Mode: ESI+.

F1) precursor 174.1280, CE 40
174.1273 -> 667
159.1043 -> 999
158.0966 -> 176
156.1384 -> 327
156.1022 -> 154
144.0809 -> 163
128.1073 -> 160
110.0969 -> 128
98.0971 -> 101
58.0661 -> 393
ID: Ion C12H16N+, likely [M+H]+ of C12H15N; structure open. Retention 0.7 min.
Possible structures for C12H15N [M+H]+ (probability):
0.10 2,3,3,5-tetramethylindole, CC1=Nc2ccc(C)cc2C1(C)C
0.90 none of these
Peaks:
m/z 174.1273 precursor
m/z 159.1043 C11H13N+•
m/z 158.0966 C11H12N+
m/z 144.0809 C10H10N+
m/z 110.0969 C7H12N+
m/z 98.0971 C6H12N+
m/z 58.0661 C3H8N+

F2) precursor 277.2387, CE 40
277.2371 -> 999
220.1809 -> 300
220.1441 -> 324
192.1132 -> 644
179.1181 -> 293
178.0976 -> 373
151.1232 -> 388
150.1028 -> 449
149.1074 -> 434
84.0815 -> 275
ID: Small ions: 150.1028 C8H12N3+, 84.0815 C5H10N+. The spectrum may be mixed. Retention 0.5 min.

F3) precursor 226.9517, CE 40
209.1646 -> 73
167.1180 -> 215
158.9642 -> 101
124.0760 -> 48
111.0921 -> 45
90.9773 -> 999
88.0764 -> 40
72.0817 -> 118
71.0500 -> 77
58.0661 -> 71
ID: Probably not a sample metabolite as such: salt cluster ion, C3HO4F3Na3+. A better scan would help confirm this. The spectrum may be mixed. Retention 0.6 min.

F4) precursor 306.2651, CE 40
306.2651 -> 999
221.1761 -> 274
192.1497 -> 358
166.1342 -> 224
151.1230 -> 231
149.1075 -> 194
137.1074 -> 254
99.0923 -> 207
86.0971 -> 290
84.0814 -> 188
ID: Small ions: 166.1342 C9H16N3+, 149.1075 C9H13N2+, 99.0923 C5H11N2+, 86.0971 C5H12N+, 84.0814 C5H10N+. Retention 0.4 min.

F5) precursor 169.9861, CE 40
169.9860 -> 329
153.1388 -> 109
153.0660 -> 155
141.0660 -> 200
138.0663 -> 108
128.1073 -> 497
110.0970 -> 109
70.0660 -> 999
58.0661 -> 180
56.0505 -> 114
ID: Unknown. Retention 0.6 min.

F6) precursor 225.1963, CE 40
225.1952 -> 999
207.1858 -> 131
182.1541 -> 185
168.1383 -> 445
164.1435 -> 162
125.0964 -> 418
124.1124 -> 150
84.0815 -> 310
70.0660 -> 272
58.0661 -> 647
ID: Neutral losses: H2O to 207.1858. Small ions: 125.0964 C8H13O+, 124.1124 C8H14N+, 84.0815 C5H10N+, 70.0660 C4H8N+. Retention 0.6 min.

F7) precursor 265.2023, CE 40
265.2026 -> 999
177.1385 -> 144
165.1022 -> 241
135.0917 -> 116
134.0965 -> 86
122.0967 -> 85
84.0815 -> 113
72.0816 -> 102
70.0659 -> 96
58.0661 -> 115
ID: Small ions: 84.0815 C5H10N+, 72.0816 C4H10N+, 70.0659 C4H8N+. Retention 0.4 min.

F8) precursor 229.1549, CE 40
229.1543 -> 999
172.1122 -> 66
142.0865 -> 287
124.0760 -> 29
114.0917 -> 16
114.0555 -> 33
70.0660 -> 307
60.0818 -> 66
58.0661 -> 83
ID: Ranked ion formulas (unconfirmed): C11H21N2O3+ 0.51. If right, neutral C11H20N2O3, [M+H]+. Under C11H21N2O3+: fragment formulas: 142.0865 C7H12NO2+, 124.0760 C7H10NO+, 114.0917 C6H12NO+, 114.0555 C5H8NO2+, 70.0660 C4H8N+, 60.0818 C3H10N+, 58.0661 C3H8N+. Retention 0.6 min.

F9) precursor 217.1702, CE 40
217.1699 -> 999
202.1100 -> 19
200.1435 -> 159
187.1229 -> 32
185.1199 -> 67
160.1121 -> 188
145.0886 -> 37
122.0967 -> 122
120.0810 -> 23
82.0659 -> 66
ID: Ion C14H21N2+, likely [M+H]+ of C14H20N2; structure open. Retention 0.6 min.
Peaks:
m/z 217.1699 precursor
m/z 200.1435 C14H18N+
m/z 185.1199 C13H15N+•
m/z 160.1121 C11H14N+
m/z 145.0886 C10H11N+•
m/z 82.0659 C5H8N+

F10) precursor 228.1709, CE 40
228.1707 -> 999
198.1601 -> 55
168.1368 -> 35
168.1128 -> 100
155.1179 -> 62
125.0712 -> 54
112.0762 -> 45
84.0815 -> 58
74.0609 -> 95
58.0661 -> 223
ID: Best ion formula, uncertain: C11H22N3O2+. Another ion of the same compound would help confirm this. Retention 0.6 min.
Peaks:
m/z 228.1707 precursor
m/z 155.1179 C8H15N2O+
m/z 125.0712 C6H9N2O+
m/z 112.0762 C6H10NO+
m/z 84.0815 C5H10N+
m/z 74.0609 C3H8NO+
m/z 58.0661 C3H8N+

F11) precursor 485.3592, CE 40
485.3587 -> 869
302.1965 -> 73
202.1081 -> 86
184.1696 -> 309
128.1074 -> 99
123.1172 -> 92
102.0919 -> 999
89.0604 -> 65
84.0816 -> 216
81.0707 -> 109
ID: Tentatively CC1(C)CC(OC(=O)CCC(=O)OC2CC(C)(C)N(CCO)C(C)(C)C2)CC(C)(C)N1CCO or a related isomer (C26H48N2O6, [M+H]+). Class: Piperidines. Retention 0.6 min.
Possible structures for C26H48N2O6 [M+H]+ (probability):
0.40 CC1(C)CC(OC(=O)CCC(=O)OC2CC(C)(C)N(CCO)C(C)(C)C2)CC(C)(C)N1CCO
0.03 CCON1C(C)(C)CC(OC(=O)CCC(=O)OC2CC(C)(C)N(OCC)C(C)(C)C2)CC1(C)C
0.03 CC1(C)CC(O)CC(C)(C)N1CCOC(=O)CCC(=O)OC1CC(C)(C)N(CCO)C(C)(C)C1 (in silico)
0.03 CC(O)N1C(C)(C)CC(OC(=O)CCC(=O)OC2CC(C)(C)N(C(C)O)C(C)(C)C2)CC1(C)C
0.51 none of these
Peaks:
m/z 485.3587 precursor
m/z 202.1081 C9H16NO4+
m/z 184.1696 C11H22NO+
m/z 128.1074 C7H14NO+
m/z 123.1172 C9H15+
m/z 102.0919 C5H12NO+
m/z 84.0816 C5H10N+
m/z 81.0707 C6H9+

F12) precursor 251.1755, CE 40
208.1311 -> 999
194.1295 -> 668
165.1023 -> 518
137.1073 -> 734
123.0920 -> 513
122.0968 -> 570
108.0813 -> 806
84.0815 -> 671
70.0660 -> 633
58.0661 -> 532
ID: Best ion formula, uncertain: C14H23N2O2+. The call may need more than this one scan. The spectrum may be mixed. Retention 0.5 min.
Peaks:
m/z 165.1023 C9H13N2O+
m/z 137.1073 C8H13N2+
m/z 123.0920 C7H11N2+
m/z 108.0813 C7H10N+
m/z 84.0815 C5H10N+
m/z 70.0660 C4H8N+
m/z 58.0661 C3H8N+

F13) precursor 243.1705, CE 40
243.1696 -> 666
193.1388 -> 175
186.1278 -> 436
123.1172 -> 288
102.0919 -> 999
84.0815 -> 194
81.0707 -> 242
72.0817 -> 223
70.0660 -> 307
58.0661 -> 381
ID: Small ions: 123.1172 C9H15+, 102.0919 C5H12NO+, 84.0815 C5H10N+, 81.0707 C6H9+, 72.0817 C4H10N+, 70.0660 C4H8N+. The spectrum may be mixed. Retention 0.5 min.

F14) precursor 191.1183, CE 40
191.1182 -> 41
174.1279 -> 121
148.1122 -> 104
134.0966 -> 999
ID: Unknown. The spectrum may be mixed. Retention 0.5 min.

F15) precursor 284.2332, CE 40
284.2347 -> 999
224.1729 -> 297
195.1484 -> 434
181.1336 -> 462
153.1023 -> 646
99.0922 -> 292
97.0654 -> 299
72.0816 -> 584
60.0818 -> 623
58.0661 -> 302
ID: Small ions: 99.0922 C5H11N2+, 97.0654 C6H9O+, 72.0816 C4H10N+. The spectrum may be mixed. Retention 0.4 min.

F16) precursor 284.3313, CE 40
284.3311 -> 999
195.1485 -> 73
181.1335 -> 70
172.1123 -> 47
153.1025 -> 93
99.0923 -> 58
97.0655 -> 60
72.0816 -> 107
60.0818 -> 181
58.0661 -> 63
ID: Best ion formula, uncertain: C19H42N+. The call may need more than this one scan. The spectrum may be mixed. Retention 0.6 min.

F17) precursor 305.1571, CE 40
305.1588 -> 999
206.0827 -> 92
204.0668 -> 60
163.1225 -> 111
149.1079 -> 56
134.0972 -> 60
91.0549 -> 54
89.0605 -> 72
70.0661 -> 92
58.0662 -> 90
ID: Small ions: 149.1079 C9H13N2+, 91.0549 C7H7+, 89.0605 C4H9O2+, 70.0661 C4H8N+. The spectrum may be mixed. Retention 0.6 min.

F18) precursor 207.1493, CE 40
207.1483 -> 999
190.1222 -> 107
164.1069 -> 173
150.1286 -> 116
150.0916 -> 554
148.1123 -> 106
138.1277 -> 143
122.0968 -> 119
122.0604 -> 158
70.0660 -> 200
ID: Small ions: 150.1286 C10H16N+, 148.1123 C10H14N+, 122.0604 C7H8NO+, 70.0660 C4H8N+. Retention 0.4 min.

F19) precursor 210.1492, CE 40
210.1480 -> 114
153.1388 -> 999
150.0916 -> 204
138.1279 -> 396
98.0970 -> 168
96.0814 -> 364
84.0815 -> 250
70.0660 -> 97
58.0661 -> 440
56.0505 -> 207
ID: Best ion formula, uncertain: C12H20NO2+. The call may need more than this one scan. The spectrum may be mixed. Retention 0.5 min.
Peaks:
m/z 210.1480 precursor
m/z 150.0916 C9H12NO+
m/z 138.1279 C9H16N+
m/z 98.0970 C6H12N+
m/z 96.0814 C6H10N+
m/z 84.0815 C5H10N+
m/z 70.0660 C4H8N+
m/z 58.0661 C3H8N+
m/z 56.0505 C3H6N+

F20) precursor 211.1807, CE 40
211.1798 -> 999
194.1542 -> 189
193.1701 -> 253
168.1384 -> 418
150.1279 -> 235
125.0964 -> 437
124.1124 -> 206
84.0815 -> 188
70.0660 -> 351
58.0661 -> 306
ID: Neutral losses: NH3 to 194.1542, H2O to 193.1701. Small ions: 125.0964 C8H13O+, 124.1124 C8H14N+, 84.0815 C5H10N+, 70.0660 C4H8N+. Retention 0.6 min.

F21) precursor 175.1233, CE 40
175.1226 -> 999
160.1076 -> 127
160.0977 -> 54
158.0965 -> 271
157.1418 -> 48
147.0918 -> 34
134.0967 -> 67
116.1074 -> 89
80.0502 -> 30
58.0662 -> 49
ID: Neutral losses: NH3 to 158.0965, C2H4 to 147.0918. Small ions: 80.0502 C5H6N+. Retention 0.5 min.

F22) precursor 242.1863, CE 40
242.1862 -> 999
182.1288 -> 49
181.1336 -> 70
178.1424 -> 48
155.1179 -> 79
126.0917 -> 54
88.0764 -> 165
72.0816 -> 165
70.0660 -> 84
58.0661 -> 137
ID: Small ions: 126.0917 C7H12NO+, 88.0764 C4H10NO+, 72.0816 C4H10N+, 70.0660 C4H8N+. Retention 0.6 min.

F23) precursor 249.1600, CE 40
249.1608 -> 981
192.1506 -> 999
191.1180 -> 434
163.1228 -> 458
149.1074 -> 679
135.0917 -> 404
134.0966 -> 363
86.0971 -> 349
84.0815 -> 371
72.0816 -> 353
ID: Small ions: 86.0971 C5H12N+, 84.0815 C5H10N+, 72.0816 C4H10N+. The spectrum may be mixed. Retention 0.5 min.

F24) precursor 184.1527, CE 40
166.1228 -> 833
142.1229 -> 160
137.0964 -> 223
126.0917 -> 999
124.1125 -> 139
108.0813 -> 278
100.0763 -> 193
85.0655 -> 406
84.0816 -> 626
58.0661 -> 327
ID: Best ion formula, uncertain: C10H19N2O+. What was isolated is the M+1 isotope of that ion. The spectrum may be mixed. Retention 0.5 min.

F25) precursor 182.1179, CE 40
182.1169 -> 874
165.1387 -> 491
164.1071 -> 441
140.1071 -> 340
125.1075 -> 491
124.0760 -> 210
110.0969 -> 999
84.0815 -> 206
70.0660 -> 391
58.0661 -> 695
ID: Neutral losses: H2O to 164.1071, C2H2O to 140.1071. Small ions: 125.1075 C7H13N2+, 124.0760 C7H10NO+, 110.0969 C7H12N+, 84.0815 C5H10N+, 70.0660 C4H8N+. The spectrum may be mixed. Retention 0.4 min.

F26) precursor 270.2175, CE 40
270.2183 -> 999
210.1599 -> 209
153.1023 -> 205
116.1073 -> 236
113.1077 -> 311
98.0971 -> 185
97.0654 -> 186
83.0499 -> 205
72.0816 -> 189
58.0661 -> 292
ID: Small ions: 116.1073 C6H14NO+, 113.1077 C6H13N2+, 98.0971 C6H12N+, 97.0654 C6H9O+, 83.0499 C5H7O+, 72.0816 C4H10N+. Retention 0.7 min.

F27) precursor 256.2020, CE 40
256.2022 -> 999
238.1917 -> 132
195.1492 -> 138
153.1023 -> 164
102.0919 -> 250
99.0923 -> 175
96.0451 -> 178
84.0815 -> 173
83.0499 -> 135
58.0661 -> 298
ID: Neutral losses: H2O to 238.1917. Small ions: 102.0919 C5H12NO+, 99.0923 C5H11N2+, 96.0451 C5H6NO+, 84.0815 C5H10N+, 83.0499 C5H7O+. Retention 0.6 min.

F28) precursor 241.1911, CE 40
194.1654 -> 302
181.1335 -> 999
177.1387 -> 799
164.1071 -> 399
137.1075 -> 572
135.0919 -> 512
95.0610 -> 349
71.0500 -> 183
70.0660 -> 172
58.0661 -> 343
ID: Small ions: 137.1075 C8H13N2+, 95.0610 C5H7N2+, 71.0500 C4H7O+, 70.0660 C4H8N+. The spectrum may be mixed. Retention 0.7 min.

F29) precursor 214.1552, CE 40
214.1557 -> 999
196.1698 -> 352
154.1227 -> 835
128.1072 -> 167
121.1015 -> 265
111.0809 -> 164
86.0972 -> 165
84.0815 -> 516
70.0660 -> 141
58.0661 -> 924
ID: Best ion formula, uncertain: C10H20N3O2+. The spectrum may be mixed. Retention 0.5 min.
Peaks:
m/z 214.1557 precursor
m/z 154.1227 C9H16NO+
m/z 128.1072 C7H14NO+
m/z 121.1015 C9H13+
m/z 111.0809 C7H11O+
m/z 86.0972 C5H12N+
m/z 84.0815 C5H10N+
m/z 70.0660 C4H8N+
m/z 58.0661 C3H8N+

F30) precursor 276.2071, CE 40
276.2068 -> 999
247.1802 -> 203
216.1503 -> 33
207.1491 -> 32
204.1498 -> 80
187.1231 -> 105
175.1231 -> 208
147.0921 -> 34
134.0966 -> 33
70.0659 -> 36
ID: Small ions: 147.0921 C9H11N2+, 70.0659 C4H8N+. Retention 0.6 min.

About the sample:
Organism: Mus musculus
Mass spectrometer: Thermo Q Exactive Plus Orbitrap
Time: 8 weeks post-surgery
Genotype: Fgf21 floxed control (wild type)
Treatment: transverse aortic constriction
Method: positive ion mode, reversed phase C18
Material: heart
This injection: sample source: Heart
Project: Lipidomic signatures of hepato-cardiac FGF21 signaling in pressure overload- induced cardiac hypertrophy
